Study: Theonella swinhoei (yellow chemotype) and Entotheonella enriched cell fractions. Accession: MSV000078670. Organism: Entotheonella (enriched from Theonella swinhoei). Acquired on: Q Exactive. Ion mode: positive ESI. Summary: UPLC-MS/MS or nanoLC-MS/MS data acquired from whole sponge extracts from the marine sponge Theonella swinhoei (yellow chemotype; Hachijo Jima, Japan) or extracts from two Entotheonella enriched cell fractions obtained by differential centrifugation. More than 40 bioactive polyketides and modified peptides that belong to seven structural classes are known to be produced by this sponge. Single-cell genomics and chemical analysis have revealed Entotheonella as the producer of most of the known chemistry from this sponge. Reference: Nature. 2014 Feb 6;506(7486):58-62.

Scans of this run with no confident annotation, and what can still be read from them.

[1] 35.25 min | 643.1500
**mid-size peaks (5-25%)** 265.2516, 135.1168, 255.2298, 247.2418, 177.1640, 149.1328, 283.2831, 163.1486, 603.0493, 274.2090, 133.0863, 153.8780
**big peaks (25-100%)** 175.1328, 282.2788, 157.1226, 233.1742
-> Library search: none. No confident formula. Fragments with one fitting formula: 163.1486 C12H19+, 157.1226 C9H17O2+, 149.1328 C11H17+.

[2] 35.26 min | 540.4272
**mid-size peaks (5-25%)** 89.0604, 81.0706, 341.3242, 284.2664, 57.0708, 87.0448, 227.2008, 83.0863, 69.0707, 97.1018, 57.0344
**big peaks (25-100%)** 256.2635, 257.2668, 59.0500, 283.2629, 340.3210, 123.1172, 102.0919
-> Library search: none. No confident formula. Fragments with one fitting formula: 123.1172 C9H15+, 102.0919 C5H12NO+, 97.1018 C7H13+, 89.0604 C4H9O2+, 87.0448 C4H7O2+, 83.0863 C6H11+, 81.0706 C6H9+, 69.0707 C5H9+, 59.0500 C3H7O+.

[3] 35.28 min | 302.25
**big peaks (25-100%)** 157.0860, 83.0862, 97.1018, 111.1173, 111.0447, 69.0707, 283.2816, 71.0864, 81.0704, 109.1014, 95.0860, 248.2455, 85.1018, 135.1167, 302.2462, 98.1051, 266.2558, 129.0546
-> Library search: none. No confident formula. Fragments with one fitting formula: 111.1173 C8H15+, 109.1014 C8H13+, 97.1018 C7H13+, 95.0860 C7H11+, 85.1018 C6H13+, 83.0862 C6H11+, 81.0704 C6H9+, 71.0864 C5H11+, 69.0707 C5H9+.

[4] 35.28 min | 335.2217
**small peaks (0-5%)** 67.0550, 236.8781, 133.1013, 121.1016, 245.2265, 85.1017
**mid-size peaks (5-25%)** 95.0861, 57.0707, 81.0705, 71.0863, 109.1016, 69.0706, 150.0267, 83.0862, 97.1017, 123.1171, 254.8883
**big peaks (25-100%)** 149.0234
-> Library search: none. No confident formula. Fragments with one fitting formula: 123.1171 C9H15+, 109.1016 C8H13+, 97.1017 C7H13+, 95.0861 C7H11+, 83.0862 C6H11+, 81.0705 C6H9+, 71.0863 C5H11+, 69.0706 C5H9+.

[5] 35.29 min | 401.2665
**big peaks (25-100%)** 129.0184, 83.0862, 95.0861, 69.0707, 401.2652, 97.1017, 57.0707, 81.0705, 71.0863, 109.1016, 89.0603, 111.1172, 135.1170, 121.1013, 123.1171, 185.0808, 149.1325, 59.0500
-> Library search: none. No confident formula. Fragments with one fitting formula: 135.1170 C10H15+, 123.1171 C9H15+, 121.1013 C9H13+, 111.1172 C8H15+, 109.1016 C8H13+, 97.1017 C7H13+, 95.0861 C7H11+, 89.0603 C4H9O2+, 83.0862 C6H11+, 81.0705 C6H9+, 71.0863 C5H11+, 69.0707 C5H9+, 59.0500 C3H7O+.

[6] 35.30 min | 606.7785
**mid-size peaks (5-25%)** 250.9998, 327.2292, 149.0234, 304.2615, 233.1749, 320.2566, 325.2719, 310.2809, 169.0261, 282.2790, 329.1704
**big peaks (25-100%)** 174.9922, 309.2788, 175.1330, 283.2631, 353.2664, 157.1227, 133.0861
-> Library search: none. No confident formula. Fragments with one fitting formula: 157.1227 C9H17O2+.

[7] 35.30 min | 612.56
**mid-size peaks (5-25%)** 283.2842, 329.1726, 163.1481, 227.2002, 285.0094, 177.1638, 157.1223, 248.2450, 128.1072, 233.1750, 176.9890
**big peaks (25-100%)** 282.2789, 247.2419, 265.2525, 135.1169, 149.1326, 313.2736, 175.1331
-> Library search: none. No confident formula. Fragments with one fitting formula: 149.1326 C11H17+, 135.1169 C10H15+, 128.1072 C7H14NO+.

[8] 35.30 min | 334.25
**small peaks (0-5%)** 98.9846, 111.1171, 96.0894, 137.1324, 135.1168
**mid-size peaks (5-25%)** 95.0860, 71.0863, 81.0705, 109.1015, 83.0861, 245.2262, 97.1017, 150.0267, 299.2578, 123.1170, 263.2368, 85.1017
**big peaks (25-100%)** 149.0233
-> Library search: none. No confident formula. Fragments with one fitting formula: 123.1170 C9H15+, 109.1015 C8H13+, 97.1017 C7H13+, 95.0860 C7H11+, 85.1017 C6H13+, 83.0861 C6H11+, 81.0705 C6H9+, 71.0863 C5H11+.
